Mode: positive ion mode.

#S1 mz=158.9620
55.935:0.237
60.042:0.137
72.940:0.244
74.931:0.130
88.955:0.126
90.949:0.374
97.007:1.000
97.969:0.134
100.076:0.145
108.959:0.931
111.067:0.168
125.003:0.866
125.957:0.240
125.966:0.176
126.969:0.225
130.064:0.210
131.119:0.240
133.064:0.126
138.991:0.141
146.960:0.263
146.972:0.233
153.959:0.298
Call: Reads as inorganic or metal-containing ion. Estimated probability 0.80. tR 416 s.

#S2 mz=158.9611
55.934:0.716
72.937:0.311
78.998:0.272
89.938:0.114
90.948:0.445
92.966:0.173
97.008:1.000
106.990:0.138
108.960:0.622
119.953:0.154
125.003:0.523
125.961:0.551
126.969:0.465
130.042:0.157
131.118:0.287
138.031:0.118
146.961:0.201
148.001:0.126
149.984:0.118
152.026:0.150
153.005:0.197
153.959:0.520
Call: Reads as inorganic or metal-containing ion. Estimated probability 0.80. tR 417 s.

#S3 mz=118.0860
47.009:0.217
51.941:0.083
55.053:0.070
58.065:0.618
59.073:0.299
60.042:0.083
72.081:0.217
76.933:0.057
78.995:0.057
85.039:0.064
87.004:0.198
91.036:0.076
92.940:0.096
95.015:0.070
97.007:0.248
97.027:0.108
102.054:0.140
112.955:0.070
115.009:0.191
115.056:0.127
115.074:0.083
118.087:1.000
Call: Composition C5H12NO2+; not identified further. tR 418 s.

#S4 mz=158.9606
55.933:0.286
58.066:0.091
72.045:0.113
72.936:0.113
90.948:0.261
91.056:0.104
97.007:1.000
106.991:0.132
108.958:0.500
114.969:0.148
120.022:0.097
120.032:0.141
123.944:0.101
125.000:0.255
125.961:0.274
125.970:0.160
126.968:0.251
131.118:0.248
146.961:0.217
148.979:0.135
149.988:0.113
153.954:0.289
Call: Reads as inorganic or metal-containing ion. A better scan would help confirm this. Estimated probability 0.77. tR 418 s.

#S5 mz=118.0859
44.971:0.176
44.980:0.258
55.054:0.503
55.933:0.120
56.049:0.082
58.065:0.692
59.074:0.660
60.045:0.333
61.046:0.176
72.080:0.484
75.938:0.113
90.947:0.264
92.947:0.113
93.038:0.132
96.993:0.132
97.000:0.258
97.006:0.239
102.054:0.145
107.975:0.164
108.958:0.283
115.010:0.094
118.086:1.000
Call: Composition C5H12NO2+; not identified further. tR 419 s.

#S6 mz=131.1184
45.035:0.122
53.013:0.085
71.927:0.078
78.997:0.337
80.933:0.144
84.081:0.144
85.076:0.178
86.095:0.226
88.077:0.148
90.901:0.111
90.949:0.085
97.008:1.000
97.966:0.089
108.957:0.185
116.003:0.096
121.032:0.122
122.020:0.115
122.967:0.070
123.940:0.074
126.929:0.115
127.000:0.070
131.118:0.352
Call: Composition C6H15N2O+; not identified further. A better scan would help confirm this. Much of the strong signal is not assigned to this ion. tR 419 s.

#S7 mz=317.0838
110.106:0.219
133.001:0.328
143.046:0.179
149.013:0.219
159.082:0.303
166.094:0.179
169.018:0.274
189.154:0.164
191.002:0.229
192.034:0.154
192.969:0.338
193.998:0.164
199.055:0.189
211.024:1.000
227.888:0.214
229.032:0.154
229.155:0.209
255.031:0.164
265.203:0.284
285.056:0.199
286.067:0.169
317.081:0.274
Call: Tentative composition C11H18NaO9+. Much of the strong signal is not assigned to this ion. tR 420 s.

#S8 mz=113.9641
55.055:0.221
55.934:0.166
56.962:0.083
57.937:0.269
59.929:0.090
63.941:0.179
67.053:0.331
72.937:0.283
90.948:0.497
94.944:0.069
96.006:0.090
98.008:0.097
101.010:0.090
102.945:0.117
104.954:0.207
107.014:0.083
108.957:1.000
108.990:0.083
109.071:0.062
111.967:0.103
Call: Reads as inorganic or metal-containing ion. Estimated probability 0.65. tR 421 s.

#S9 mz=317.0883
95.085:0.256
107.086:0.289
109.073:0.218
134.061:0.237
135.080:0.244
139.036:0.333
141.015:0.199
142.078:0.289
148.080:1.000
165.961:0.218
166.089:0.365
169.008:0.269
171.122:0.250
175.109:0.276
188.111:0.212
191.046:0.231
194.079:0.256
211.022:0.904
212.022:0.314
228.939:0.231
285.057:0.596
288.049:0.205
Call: Small ions: 107.086 C8H11+, 95.085 C7H11+. No confident formula. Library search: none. tR 422 s.

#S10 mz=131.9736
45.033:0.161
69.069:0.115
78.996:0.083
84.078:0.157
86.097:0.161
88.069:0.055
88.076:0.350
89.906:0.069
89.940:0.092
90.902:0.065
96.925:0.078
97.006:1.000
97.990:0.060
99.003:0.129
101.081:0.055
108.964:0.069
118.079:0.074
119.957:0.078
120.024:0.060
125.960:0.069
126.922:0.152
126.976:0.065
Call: No confident formula. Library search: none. tR 422 s.

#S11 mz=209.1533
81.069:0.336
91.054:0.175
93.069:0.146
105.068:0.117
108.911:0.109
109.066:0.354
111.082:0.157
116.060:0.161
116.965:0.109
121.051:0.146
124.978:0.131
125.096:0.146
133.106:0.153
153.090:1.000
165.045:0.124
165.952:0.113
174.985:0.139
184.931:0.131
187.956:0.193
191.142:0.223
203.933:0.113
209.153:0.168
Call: Composition C13H21O2+; not identified further. tR 423 s.

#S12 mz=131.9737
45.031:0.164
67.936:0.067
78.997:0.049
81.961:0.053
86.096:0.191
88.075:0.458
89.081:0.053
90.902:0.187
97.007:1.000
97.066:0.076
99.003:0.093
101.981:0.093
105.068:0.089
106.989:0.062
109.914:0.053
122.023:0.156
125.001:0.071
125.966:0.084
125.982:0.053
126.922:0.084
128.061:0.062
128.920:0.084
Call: No confident formula. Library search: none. tR 423 s.

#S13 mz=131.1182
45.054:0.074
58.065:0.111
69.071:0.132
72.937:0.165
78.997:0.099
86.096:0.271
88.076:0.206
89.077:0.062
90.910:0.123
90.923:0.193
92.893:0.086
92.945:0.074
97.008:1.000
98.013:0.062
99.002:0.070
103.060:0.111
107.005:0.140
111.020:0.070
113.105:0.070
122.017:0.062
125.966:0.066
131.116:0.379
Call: Composition C6H15N2O+; not identified further. A better scan would help confirm this. Much of the strong signal is not assigned to this ion. tR 424 s.

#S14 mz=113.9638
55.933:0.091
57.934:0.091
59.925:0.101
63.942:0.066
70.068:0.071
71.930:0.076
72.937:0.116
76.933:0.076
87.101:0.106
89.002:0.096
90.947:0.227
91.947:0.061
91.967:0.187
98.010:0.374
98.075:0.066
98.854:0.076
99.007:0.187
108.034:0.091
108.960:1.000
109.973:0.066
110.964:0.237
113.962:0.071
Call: Reads as inorganic or metal-containing ion. Estimated probability 0.65. tR 425 s.

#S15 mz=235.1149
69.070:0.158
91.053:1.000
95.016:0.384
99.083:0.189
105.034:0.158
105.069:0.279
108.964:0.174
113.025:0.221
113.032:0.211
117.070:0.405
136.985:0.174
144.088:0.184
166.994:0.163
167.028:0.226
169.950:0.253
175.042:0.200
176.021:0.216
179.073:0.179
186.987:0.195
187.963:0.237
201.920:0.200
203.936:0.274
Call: Small ions: 117.070 C9H9+, 69.070 C5H9+. No confident formula. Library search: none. tR 427 s.

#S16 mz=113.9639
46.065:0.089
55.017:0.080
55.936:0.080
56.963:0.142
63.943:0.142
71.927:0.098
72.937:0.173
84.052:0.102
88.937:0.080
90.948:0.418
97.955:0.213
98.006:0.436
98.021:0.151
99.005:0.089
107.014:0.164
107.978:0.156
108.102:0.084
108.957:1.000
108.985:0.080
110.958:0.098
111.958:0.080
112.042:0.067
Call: Reads as inorganic or metal-containing ion. Estimated probability 0.65. tR 428 s.

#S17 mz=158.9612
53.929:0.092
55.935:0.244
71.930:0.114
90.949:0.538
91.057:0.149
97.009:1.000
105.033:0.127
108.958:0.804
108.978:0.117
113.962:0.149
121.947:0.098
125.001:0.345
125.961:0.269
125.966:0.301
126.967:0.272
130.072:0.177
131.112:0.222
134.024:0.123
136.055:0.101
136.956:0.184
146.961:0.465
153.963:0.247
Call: Reads as inorganic or metal-containing ion. A better scan would help confirm this. Estimated probability 0.78. tR 429 s.

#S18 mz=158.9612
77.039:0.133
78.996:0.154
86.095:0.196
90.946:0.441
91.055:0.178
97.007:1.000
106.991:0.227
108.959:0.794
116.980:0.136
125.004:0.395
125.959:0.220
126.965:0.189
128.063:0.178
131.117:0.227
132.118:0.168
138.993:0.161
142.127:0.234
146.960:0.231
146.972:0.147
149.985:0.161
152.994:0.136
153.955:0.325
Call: Reads as inorganic or metal-containing ion. A better scan would help confirm this. Estimated probability 0.78. tR 430 s.

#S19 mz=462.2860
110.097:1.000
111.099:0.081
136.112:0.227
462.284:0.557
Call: Small ions: 136.112 C9H14N+, 110.097 C7H12N+. No confident formula. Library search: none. tR 432 s.

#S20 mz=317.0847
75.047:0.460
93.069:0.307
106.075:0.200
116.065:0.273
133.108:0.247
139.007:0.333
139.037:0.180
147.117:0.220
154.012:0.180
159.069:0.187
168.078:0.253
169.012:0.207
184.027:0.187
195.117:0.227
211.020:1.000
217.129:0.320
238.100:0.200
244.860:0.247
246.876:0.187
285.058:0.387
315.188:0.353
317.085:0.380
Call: Mass differences fit CH4O to 285.058. Small ions: 147.117 C11H15+. No confident formula. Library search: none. tR 432 s.

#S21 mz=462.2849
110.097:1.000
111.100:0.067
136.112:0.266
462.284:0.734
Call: Ranked ion formulas (unconfirmed): C26H40NO6+ 0.82. The first would be C26H39NO6 as [M+H]+. Under C26H40NO6+: fragments: 136.112 C9H14N+, 110.097 C7H12N+. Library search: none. tR 433 s.

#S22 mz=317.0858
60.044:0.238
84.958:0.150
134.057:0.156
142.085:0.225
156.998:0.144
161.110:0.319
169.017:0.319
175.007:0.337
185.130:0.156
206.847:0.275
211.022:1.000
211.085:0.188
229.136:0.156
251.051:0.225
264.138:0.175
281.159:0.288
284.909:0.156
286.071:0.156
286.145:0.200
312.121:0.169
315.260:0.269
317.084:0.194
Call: Small ions: 60.044 C2H6NO+. No confident formula. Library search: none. tR 434 s.

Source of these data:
Species: Dictyotales
MS platform: UHPLC-ESI-MS qTof
Preparation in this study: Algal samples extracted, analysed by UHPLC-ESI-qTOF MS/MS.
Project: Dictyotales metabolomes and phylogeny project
